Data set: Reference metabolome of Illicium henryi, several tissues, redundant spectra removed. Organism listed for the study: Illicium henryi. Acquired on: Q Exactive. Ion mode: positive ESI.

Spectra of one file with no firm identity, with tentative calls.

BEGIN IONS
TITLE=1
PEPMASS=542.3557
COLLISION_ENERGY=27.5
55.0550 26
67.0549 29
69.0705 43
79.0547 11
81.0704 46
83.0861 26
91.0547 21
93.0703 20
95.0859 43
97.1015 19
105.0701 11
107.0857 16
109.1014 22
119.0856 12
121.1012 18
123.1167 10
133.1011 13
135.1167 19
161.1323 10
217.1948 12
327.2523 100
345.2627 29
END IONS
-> Low-mass fragments fit 161.1323 C12H17+, 135.1167 C10H15+, 133.1011 C10H13+, 123.1167 C9H15+, 121.1012 C9H13+, 119.0856 C9H11+, 109.1014 C8H13+, 107.0857 C8H11+, 105.0701 C8H9+, 97.1015 C7H13+, 95.0859 C7H11+, 93.0703 C7H9+, 91.0547 C7H7+, 83.0861 C6H11+, 81.0704 C6H9+, 79.0547 C6H7+, 69.0705 C5H9+. Often a marker: 91.0547 (benzyl or tropylium); isomers are possible.

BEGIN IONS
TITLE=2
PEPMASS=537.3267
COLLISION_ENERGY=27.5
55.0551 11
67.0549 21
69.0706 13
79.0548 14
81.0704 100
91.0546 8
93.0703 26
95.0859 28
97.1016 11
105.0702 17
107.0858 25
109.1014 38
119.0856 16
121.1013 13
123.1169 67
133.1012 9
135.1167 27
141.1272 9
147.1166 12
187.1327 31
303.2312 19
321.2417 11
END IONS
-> Formula candidates: C26H49O11+ 0.76. The first would be C26H48O11 as [M+H]+. Under C26H49O11+: assigned ions: 187.1327 C10H19O3+, 147.1166 C11H15+, 141.1272 C9H17O+, 135.1167 C10H15+, 133.1012 C10H13+, 123.1169 C9H15+, 121.1013 C9H13+, 119.0856 C9H11+, 109.1014 C8H13+, 107.0858 C8H11+, 105.0702 C8H9+, 97.1016 C7H13+, 95.0859 C7H11+, 93.0703 C7H9+, 91.0546 C7H7+, 81.0704 C6H9+, 79.0548 C6H7+, 69.0706 C5H9+, 67.0549 C5H7+, 55.0551 C4H7+.

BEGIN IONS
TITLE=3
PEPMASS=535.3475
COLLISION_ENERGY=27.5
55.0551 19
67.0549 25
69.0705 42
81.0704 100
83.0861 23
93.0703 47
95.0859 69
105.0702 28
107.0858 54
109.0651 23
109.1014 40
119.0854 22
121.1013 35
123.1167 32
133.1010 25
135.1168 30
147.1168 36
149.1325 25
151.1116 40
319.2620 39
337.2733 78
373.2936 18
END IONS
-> Formula candidates: C27H51O10+ 0.80. The first would be C27H50O10 as [M+H]+. Under C27H51O10+: assigned ions: 337.2733 C21H37O3+, 151.1116 C10H15O+, 149.1325 C11H17+, 147.1168 C11H15+, 135.1168 C10H15+, 133.1010 C10H13+, 123.1167 C9H15+, 121.1013 C9H13+, 119.0854 C9H11+, 109.1014 C8H13+, 109.0651 C7H9O+, 107.0858 C8H11+, 105.0702 C8H9+, 95.0859 C7H11+, 93.0703 C7H9+, 83.0861 C6H11+, 81.0704 C6H9+, 69.0705 C5H9+, 67.0549 C5H7+, 55.0551 C4H7+.

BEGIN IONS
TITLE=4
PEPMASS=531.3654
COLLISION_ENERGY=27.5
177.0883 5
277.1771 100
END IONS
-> Best ion formula, uncertain: C30H52NaO6+. (p = 0.90).
Peak assignments: 177.0883 C9H14NaO2+ | 277.1771 C15H26NaO3+

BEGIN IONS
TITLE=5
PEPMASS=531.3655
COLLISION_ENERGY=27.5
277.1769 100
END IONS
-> Best ion formula, uncertain: C30H52NaO6+. (p = 0.78).
Peak assignments: 277.1769 C15H26NaO3+

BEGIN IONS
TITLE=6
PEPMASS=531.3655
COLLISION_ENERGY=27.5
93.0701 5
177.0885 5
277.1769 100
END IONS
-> Best ion formula, uncertain: C30H52NaO6+. (p = 0.78).
Peak assignments: 93.0701 C7H9+ | 177.0885 C9H14NaO2+ | 277.1769 C15H26NaO3+

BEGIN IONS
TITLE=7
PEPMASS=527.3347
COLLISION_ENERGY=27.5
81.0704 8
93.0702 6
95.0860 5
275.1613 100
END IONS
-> Best ion formula, uncertain: C30H48NaO6+. (p = 0.51).
Peak assignments: 81.0704 C6H9+ | 93.0702 C7H9+ | 95.0860 C7H11+ | 275.1613 C15H24NaO3+

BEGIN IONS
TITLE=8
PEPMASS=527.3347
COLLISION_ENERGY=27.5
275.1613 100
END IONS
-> Best ion formula, uncertain: C30H48NaO6+. (p = 0.51).
Peak assignments: 275.1613 C15H24NaO3+

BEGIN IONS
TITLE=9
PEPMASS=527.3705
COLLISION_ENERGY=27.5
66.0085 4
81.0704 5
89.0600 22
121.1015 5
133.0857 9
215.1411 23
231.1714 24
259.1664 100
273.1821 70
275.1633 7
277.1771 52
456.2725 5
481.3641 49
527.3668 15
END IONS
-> Formula candidates: C28H51N2O7+ 0.38. Low-mass fragments fit 133.0857 C6H13O3+, 89.0600 C4H9O2+. Often a marker: 89.0600 (polyethylene glycol unit); isomers are possible.

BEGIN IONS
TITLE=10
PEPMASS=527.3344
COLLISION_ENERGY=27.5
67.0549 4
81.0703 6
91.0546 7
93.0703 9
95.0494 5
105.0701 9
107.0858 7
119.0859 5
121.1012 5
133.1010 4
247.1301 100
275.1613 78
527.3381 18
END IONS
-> Best ion formula, uncertain: C30H48NaO6+. (p = 0.78).
Peak assignments: 67.0549 C5H7+ | 81.0703 C6H9+ | 91.0546 C7H7+ | 93.0703 C7H9+ | 95.0494 C6H7O+ | 105.0701 C8H9+ | 107.0858 C8H11+ | 119.0859 C9H11+ | 121.1012 C9H13+ | 133.1010 C10H13+ | 247.1301 C13H20NaO3+ | 275.1613 C15H24NaO3+ | 527.3381 C30H48NaO6+ (precursor)

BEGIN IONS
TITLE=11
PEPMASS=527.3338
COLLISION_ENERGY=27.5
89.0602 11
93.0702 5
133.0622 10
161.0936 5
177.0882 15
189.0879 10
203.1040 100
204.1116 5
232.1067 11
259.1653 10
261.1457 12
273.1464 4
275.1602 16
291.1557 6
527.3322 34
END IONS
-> Best ion formula, uncertain: C30H48NaO6+. (p = 0.59).
Peak assignments: 93.0702 C7H9+ | 133.0622 C7H10NaO+ | 161.0936 C9H14NaO+ | 177.0882 C9H14NaO2+ | 203.1040 C11H16NaO2+ | 232.1067 C12H17NaO3+• | 261.1457 C14H22NaO3+ | 273.1464 C15H22NaO3+ | 527.3322 C30H48NaO6+ (precursor)

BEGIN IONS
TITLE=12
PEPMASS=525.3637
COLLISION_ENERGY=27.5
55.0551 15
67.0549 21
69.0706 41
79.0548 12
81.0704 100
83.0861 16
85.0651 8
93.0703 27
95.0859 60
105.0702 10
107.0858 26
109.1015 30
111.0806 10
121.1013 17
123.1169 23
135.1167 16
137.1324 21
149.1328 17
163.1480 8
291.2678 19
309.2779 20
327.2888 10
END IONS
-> Low-mass fragments fit 163.1480 C12H19+, 149.1328 C11H17+, 137.1324 C10H17+, 135.1167 C10H15+, 123.1169 C9H15+, 121.1013 C9H13+, 111.0806 C7H11O+, 109.1015 C8H13+, 107.0858 C8H11+, 105.0702 C8H9+, 95.0859 C7H11+, 93.0703 C7H9+, 85.0651 C5H9O+, 83.0861 C6H11+, 81.0704 C6H9+, 79.0548 C6H7+.

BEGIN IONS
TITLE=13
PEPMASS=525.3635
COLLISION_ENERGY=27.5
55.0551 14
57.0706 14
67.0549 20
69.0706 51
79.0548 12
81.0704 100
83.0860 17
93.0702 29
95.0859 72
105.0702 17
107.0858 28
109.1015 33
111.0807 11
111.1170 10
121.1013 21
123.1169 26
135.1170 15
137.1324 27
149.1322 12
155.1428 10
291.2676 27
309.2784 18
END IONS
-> Low-mass fragments fit 155.1428 C10H19O+, 149.1322 C11H17+, 137.1324 C10H17+, 135.1170 C10H15+, 123.1169 C9H15+, 121.1013 C9H13+, 111.1170 C8H15+, 111.0807 C7H11O+, 109.1015 C8H13+, 107.0858 C8H11+, 105.0702 C8H9+, 95.0859 C7H11+, 93.0702 C7H9+, 83.0860 C6H11+, 81.0704 C6H9+, 79.0548 C6H7+.

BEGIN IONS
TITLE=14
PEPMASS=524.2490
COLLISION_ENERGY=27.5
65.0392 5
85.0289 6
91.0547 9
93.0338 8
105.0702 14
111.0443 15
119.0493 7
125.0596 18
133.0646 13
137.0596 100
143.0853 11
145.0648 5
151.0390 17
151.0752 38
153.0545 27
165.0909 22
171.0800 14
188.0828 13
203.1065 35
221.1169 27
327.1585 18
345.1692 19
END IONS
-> [M+NH4]+ of C26H34O10; a weak lead is COc1cc(C2OC(c3ccc(OC4OC(CO)C(O)C(O)C4O)c(OC)c3)C(C)C2C)ccc1O or something close to it. Likely class: Lignan glycosides. (p = 0.51).
Peak assignments: 65.0392 C5H5+ | 85.0289 C4H5O2+ | 91.0547 C7H7+ | 93.0338 C6H5O+ | 105.0702 C8H9+ | 111.0443 C6H7O2+ | 119.0493 C8H7O+ | 125.0596 C7H9O2+ | 133.0646 C9H9O+ | 137.0596 C8H9O2+ | 143.0853 C11H11+ | 145.0648 C10H9O+ | 151.0390 C8H7O3+ | 151.0752 C9H11O2+ | 153.0545 C8H9O3+ | 165.0909 C10H13O2+ | 171.0800 C12H11O+ | 188.0828 C12H12O2+• | 203.1065 C13H15O2+ | 221.1169 C13H17O3+ | 327.1585 C20H23O4+ | 345.1692 C20H25O5+
Structure candidates for C26H34O10 [M+NH4]+, most likely first: COc1cc(C2OC(c3ccc(OC4OC(CO)C(O)C(O)C4O)c(OC)c3)C(C)C2C)ccc1O (27%) | other (73%)

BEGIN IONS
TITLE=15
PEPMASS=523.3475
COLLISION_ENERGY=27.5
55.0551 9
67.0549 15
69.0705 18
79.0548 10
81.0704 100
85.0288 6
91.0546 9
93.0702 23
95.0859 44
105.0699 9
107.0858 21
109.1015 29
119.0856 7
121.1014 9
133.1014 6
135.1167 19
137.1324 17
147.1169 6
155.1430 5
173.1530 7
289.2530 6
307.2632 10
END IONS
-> Formula candidates: C26H51O10+ 0.68. The first would be C26H50O10 as [M+H]+. Under C26H51O10+: fragment formulas: 173.1530 C10H21O2+, 155.1430 C10H19O+, 147.1169 C11H15+, 137.1324 C10H17+, 135.1167 C10H15+, 133.1014 C10H13+, 121.1014 C9H13+, 119.0856 C9H11+, 109.1015 C8H13+, 107.0858 C8H11+, 105.0699 C8H9+, 95.0859 C7H11+, 93.0702 C7H9+, 91.0546 C7H7+, 85.0288 C4H5O2+, 81.0704 C6H9+, 79.0548 C6H7+, 69.0705 C5H9+, 67.0549 C5H7+, 55.0551 C4H7+.

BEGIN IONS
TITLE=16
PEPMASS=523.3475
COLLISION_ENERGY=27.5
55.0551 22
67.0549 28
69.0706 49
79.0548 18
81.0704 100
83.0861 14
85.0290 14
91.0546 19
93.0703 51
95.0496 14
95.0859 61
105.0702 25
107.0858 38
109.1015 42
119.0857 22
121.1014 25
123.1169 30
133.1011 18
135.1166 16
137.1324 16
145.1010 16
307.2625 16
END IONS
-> Formula candidates: C26H51O10+ 0.72. The first would be C26H50O10 as [M+H]+. Under C26H51O10+: assigned ions: 145.1010 C11H13+, 137.1324 C10H17+, 135.1166 C10H15+, 133.1011 C10H13+, 123.1169 C9H15+, 121.1014 C9H13+, 119.0857 C9H11+, 109.1015 C8H13+, 107.0858 C8H11+, 105.0702 C8H9+, 95.0859 C7H11+, 95.0496 C6H7O+, 93.0703 C7H9+, 91.0546 C7H7+, 85.0290 C4H5O2+, 83.0861 C6H11+, 81.0704 C6H9+, 79.0548 C6H7+, 69.0706 C5H9+, 67.0549 C5H7+, 55.0551 C4H7+.

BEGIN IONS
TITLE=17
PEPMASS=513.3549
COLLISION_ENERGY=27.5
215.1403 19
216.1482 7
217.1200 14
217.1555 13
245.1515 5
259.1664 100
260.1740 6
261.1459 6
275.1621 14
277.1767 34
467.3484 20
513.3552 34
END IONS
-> Best ion formula, uncertain: C30H50NaO5+. (p = 0.58).
Peak assignments: 215.1403 C13H20NaO+ | 217.1200 C12H18NaO2+ | 245.1515 C14H22NaO2+ | 259.1664 C15H24NaO2+ | 261.1459 C14H22NaO3+ | 275.1621 C15H24NaO3+ | 513.3552 C30H50NaO5+ (precursor)

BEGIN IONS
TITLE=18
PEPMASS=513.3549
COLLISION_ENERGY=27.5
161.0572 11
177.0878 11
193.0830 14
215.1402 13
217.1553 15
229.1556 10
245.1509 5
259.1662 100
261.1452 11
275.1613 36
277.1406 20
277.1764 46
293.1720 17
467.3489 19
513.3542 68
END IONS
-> Best ion formula, uncertain: C30H50NaO5+.

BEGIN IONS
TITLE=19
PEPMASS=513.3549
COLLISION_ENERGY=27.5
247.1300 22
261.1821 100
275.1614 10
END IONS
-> Best ion formula, uncertain: C30H50NaO5+. (p = 0.76).
Peak assignments: 247.1300 C13H20NaO3+ | 261.1821 C15H26NaO2+ | 275.1614 C15H24NaO3+

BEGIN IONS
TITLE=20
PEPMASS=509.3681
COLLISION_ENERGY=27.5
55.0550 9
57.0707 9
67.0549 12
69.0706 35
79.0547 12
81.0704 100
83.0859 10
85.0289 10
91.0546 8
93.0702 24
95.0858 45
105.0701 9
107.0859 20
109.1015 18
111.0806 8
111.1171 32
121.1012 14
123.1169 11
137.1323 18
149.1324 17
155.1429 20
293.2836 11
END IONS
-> Best ion formula, uncertain: C26H53O9+. (p = 0.58).
Peak assignments: 55.0550 C4H7+ | 57.0707 C4H9+ | 67.0549 C5H7+ | 69.0706 C5H9+ | 79.0547 C6H7+ | 81.0704 C6H9+ | 83.0859 C6H11+ | 85.0289 C4H5O2+ | 91.0546 C7H7+ | 93.0702 C7H9+ | 95.0858 C7H11+ | 105.0701 C8H9+ | 107.0859 C8H11+ | 109.1015 C8H13+ | 111.0806 C7H11O+ | 111.1171 C8H15+ | 121.1012 C9H13+ | 123.1169 C9H15+ | 137.1323 C10H17+ | 149.1324 C11H17+ | 155.1429 C10H19O+

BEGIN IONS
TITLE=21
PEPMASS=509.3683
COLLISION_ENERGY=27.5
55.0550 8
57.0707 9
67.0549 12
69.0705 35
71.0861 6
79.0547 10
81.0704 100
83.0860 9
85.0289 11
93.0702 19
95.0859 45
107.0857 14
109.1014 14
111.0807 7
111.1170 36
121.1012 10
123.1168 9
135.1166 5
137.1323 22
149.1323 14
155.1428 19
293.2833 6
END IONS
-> Best ion formula, uncertain: C26H53O9+. (p = 0.58).
Peak assignments: 55.0550 C4H7+ | 57.0707 C4H9+ | 67.0549 C5H7+ | 69.0705 C5H9+ | 71.0861 C5H11+ | 79.0547 C6H7+ | 81.0704 C6H9+ | 83.0860 C6H11+ | 85.0289 C4H5O2+ | 93.0702 C7H9+ | 95.0859 C7H11+ | 107.0857 C8H11+ | 109.1014 C8H13+ | 111.0807 C7H11O+ | 111.1170 C8H15+ | 121.1012 C9H13+ | 123.1168 C9H15+ | 135.1166 C10H15+ | 137.1323 C10H17+ | 149.1323 C11H17+ | 155.1428 C10H19O+

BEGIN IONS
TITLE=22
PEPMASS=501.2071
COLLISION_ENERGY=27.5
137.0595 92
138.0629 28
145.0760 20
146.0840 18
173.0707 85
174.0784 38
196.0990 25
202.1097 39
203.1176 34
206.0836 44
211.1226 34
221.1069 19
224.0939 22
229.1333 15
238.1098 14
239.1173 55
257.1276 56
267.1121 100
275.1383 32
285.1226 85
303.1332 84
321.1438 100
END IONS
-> Reads as calcium adduct ion (CaC16H37N4O11+). (p = 0.52)
